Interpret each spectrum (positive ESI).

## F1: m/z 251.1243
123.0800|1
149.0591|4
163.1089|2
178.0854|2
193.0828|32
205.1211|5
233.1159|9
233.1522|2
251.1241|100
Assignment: Likely formula C12H20O4 ([M+Na]+, ion C12H20NaO4+). Retention 3.9 min.
Peak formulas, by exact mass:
- 251.1241 = C12H20NaO4+ precursor
- 193.0828 = C9H14NaO3+ (C3H6O lost)
- 163.1089 = C9H16NaO+ (C3H4O3 lost)
- 149.0591 = C9H9O2+ (C3H11NaO2 lost)
- 123.0800 = C8H11O+ (C4H9NaO3 lost)

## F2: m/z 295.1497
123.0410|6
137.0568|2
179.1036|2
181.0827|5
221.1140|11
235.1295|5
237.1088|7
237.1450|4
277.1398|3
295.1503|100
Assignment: Likely formula C14H24O5 ([M+Na]+, ion C14H24NaO5+). Retention 3.9 min.
Peak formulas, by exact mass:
- 295.1503 = C14H24NaO5+ precursor
- 277.1398 = C14H22NaO4+ (H2O lost)
- 237.1450 = C12H22NaO3+ (C2H2O2 lost)
- 237.1088 = C11H18NaO4+ (C3H6O lost)
- 235.1295 = C12H20NaO3+ (C2H4O2 lost)
- 221.1140 = C11H18NaO3+ (C3H6O2 lost)
- 181.0827 = C8H14NaO3+ (C6H10O2 lost)
- 179.1036 = C9H16NaO2+ (C5H8O3 lost)
- 137.0568 = C6H10NaO2+ (C8H14O3 lost)
- 123.0410 = C5H8NaO2+ (C9H16O3 lost)

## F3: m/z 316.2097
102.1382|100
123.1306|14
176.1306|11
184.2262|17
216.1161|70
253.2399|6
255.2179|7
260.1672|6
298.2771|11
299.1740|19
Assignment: Ion formula C16H30NO5+; adduct and structure open. This scan alone may not settle the call. Much of the strong signal is not assigned to this ion. Retention 4.6 min.

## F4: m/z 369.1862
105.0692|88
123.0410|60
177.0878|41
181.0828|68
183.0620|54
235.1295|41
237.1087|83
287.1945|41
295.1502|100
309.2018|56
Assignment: Small ions: 105.0692 C8H9+. Tentative formulas, best first: C17H30NaO7+ (score 0.08, explains 95%). Retention 3.8 min.

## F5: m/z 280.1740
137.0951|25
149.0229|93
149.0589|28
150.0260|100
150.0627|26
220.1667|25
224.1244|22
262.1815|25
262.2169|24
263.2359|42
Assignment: No annotation. Retention 3.7 min.

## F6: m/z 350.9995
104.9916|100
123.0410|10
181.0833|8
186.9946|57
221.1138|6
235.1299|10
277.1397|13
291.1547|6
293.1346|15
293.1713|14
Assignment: Likely salt cluster ion: C8H12O8Na5+. Retention 3.9 min.

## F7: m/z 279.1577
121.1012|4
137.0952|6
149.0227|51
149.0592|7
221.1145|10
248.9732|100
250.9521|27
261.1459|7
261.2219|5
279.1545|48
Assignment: Ion formula probably C16H23O4+. Retention 4.3 min.

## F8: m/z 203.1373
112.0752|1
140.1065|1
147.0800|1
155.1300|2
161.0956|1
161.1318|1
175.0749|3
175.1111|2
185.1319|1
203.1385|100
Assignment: Neutral losses: C3H9NO2 to 112.0752. Small ions: 140.1065 C8H14NO+, 112.0752 C6H10NO+. Retention 3.5 min.

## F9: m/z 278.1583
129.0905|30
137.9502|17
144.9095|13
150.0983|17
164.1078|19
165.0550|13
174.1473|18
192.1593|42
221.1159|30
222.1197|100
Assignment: Neutral losses: C3H2O3 to 192.1593. Small ions: 129.0905 C7H13O2+. Retention 4.7 min.

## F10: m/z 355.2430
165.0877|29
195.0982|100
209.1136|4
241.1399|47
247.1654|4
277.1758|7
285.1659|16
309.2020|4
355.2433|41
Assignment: Tentative formulas, best first: C18H36NaO5+ (score 0.15, explains 92%). Retention 4.7 min.

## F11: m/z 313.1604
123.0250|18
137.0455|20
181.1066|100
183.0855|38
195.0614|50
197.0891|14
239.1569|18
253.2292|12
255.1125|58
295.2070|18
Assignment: Likely formula C14H26O6 ([M+Na]+, ion C14H26NaO6+). This scan alone may not settle the call. Retention 3.8 min.
Peak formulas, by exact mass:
- 195.0614 = C8H12NaO4+ (C6H14O2 lost)
- 183.0855 = C6H15O6+ (C8H11Na lost)
- 181.1066 = C7H17O5+ (C7H9NaO lost)

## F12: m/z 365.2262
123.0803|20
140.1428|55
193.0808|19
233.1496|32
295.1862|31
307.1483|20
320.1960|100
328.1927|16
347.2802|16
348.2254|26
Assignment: Small ions: 140.1428 C9H18N+, 123.0803 C8H11O+. Retention 4.9 min.

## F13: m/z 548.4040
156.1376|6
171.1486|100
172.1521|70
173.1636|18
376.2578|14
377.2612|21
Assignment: Small ions: 171.1486 C9H19N2O+, 156.1376 C9H18NO+. Retention 3.8 min.

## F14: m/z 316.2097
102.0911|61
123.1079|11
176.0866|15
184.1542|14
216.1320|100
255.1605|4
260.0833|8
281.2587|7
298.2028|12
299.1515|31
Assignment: Ion formula C16H30NO5+; adduct and structure open. This scan alone may not settle the call. Much of the strong signal is not assigned to this ion. Retention 3.5 min.

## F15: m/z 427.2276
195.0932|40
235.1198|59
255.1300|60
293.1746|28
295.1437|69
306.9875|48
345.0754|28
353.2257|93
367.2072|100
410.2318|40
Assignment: Ion formula C20H36NaO8+; adduct and structure open. This scan alone may not settle the call. Much of the strong signal is not assigned to this ion. Retention 3.9 min.

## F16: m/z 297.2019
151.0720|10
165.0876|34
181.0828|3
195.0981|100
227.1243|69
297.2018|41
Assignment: Tentative formulas, best first: C15H30NaO4+ (score 0.20, explains 97%). Retention 4.0 min.

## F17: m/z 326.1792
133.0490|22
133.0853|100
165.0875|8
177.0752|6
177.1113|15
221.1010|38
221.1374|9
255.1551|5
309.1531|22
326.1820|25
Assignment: [M+NH4]+ of C13H24O8; a weak lead is 1,3,6,9,12,15,18-heptaoxacycloicosan-2-one, O=C1OCCOCCOCCOCCOCCOCCO1 or something close to it. Retention 4.5 min.
Peak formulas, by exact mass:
- 326.1820 = C13H28NO8+ precursor
- 309.1531 = C13H25O8+ (NH3 lost)
- 221.1374 = C10H21O5+ (C3H7NO3 lost)
- 221.1010 = C9H17O6+ (C4H11NO2 lost)
- 177.1113 = C8H17O4+ (C5H11NO4 lost)
- 177.0752 = C7H13O5+ (C6H15NO3 lost)
- 133.0853 = C6H13O3+ (C7H15NO5 lost)
- 133.0490 = C5H9O4+ (C8H19NO4 lost)
Possible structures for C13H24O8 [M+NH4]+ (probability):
- 40% 1,3,6,9,12,15,18-heptaoxacycloicosan-2-one, O=C1OCCOCCOCCOCCOCCOCCO1
- 5% 1,4,7,10,13,16-hexaoxacyclooctadecane-2-carboxylic acid, O=C(O)C1COCCOCCOCCOCCOCCO1
- 55% none of these

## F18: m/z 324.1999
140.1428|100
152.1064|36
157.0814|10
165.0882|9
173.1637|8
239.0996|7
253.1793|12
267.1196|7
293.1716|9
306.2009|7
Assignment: Small ions: 152.1064 C9H14NO+, 140.1428 C9H18N+. Tentative formulas, best first: C14H30NO7+ (score 0.16, explains 35%). Retention 4.6 min.

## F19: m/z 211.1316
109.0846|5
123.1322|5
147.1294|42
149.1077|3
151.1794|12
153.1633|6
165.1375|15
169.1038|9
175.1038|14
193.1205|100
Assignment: Ion formula probably C12H19O3+. Retention 4.7 min.
Peak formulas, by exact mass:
- 193.1205 = C12H17O2+ (H2O lost)

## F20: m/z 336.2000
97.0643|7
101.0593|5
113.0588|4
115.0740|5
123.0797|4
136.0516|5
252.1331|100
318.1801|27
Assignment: Ion formula probably C15H30NO7+. Another ion of the same compound would help confirm this. Retention 3.5 min.

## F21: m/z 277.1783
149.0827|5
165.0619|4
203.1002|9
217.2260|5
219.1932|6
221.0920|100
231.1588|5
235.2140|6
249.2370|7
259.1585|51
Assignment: Ion formula C17H25O3+; adduct and structure open. This scan alone may not settle the call. Much of the strong signal is not assigned to this ion. Retention 3.7 min.

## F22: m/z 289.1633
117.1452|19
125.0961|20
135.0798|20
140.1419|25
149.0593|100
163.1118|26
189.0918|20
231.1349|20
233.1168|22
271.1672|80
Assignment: Ion formula probably C14H25O6+. Another ion of the same compound would help confirm this. Retention 4.9 min.

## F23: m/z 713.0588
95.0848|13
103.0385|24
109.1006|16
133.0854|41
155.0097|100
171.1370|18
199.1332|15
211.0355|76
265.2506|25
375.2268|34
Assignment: Small ions: 133.0854 C6H13O3+, 109.1006 C8H13+, 103.0385 C4H7O3+, 95.0848 C7H11+. Retention 3.6 min.

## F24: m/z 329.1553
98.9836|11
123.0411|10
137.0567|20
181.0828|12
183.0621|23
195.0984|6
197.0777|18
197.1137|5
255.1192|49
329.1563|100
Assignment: Neutral losses: C5H8O4 to 197.1137. Tentative formulas, best first: C14H26NaO7+ (score 0.11, explains 96%). Retention 4.8 min.

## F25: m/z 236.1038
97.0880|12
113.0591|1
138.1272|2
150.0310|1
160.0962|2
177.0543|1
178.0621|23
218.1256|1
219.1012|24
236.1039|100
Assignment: Small ions: 160.0962 C7H14NO3+, 138.1272 C9H16N+. Retention 4.2 min.

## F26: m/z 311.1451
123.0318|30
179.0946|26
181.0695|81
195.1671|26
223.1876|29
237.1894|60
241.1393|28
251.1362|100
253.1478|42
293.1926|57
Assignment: Ion formula probably C14H24NaO6+. This scan alone may not settle the call. Much of the strong signal is not assigned to this ion. Retention 3.9 min.

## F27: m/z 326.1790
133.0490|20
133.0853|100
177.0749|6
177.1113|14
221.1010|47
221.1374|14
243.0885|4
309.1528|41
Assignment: [M+NH4]+ of C13H24O8; a weak lead is 1,3,6,9,12,15,18-heptaoxacycloicosan-2-one, O=C1OCCOCCOCCOCCOCCOCCO1 or something close to it. Retention 3.5 min.
Peak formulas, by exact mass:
- 309.1528 = C13H25O8+ (NH3 lost)
- 221.1374 = C10H21O5+ (C3H7NO3 lost)
- 221.1010 = C9H17O6+ (C4H11NO2 lost)
- 177.1113 = C8H17O4+ (C5H11NO4 lost)
- 177.0749 = C7H13O5+ (C6H15NO3 lost)
- 133.0853 = C6H13O3+ (C7H15NO5 lost)
- 133.0490 = C5H9O4+ (C8H19NO4 lost)
Possible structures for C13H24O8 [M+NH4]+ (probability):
- 45% 1,3,6,9,12,15,18-heptaoxacycloicosan-2-one, O=C1OCCOCCOCCOCCOCCOCCO1
- 5% 1,4,7,10,13,16-hexaoxacyclooctadecane-2-carboxylic acid, O=C(O)C1COCCOCCOCCOCCOCCO1
- 50% none of these

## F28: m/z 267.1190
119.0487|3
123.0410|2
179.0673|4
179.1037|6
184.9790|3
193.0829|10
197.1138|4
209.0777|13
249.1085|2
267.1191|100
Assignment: Ion formula probably C12H20NaO5+. The call may need more than this one scan. Retention 3.9 min.
Peak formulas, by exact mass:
- 267.1191 = C12H20NaO5+ precursor
- 249.1085 = C12H18NaO4+ (H2O lost)
- 209.0777 = C9H14NaO4+ (C3H6O lost)
- 197.1138 = C9H18NaO3+ (C3H2O2 lost)
- 193.0829 = C9H14NaO3+ (C3H6O2 lost)
- 179.1037 = C9H16NaO2+ (C3H4O3 lost)
- 179.0673 = C8H12NaO3+ (C4H8O2 lost)
- 123.0410 = C5H8NaO2+ (C7H12O3 lost)
- 119.0487 = C8H7O+ (C4H13NaO4 lost)

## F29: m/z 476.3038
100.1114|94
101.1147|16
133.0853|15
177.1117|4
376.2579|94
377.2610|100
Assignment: Small ions: 133.0853 C6H13O3+, 100.1114 C6H14N+. Retention 4.4 min.

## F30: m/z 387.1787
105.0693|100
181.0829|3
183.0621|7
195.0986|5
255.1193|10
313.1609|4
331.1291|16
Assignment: Ion formula probably C22H27O6+. The call may need more than this one scan. Retention 4.6 min.
Peak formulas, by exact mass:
- 105.0693 = C8H9+
Possible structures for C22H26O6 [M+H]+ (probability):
- 30% Cc1ccc(C2OC3COC(c4ccc(C)cc4)OC3C(C(O)CO)O2)cc1
- 70% none of these

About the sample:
Species: Homo sapiens
Acquired on: LTQ Orbitrap Velos
Preparation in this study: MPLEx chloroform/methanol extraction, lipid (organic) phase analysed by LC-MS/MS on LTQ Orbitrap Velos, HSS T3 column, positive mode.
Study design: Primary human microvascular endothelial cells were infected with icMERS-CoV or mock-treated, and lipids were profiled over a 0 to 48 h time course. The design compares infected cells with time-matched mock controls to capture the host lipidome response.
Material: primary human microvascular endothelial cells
Treatment: icMERS-CoV infection
Extract: MPLEx chloroform phase (lipids)
Time: 48 h
Method: lipidomics, positive mode, HSS T3 column, LTQ Orbitrap Velos
Dataset: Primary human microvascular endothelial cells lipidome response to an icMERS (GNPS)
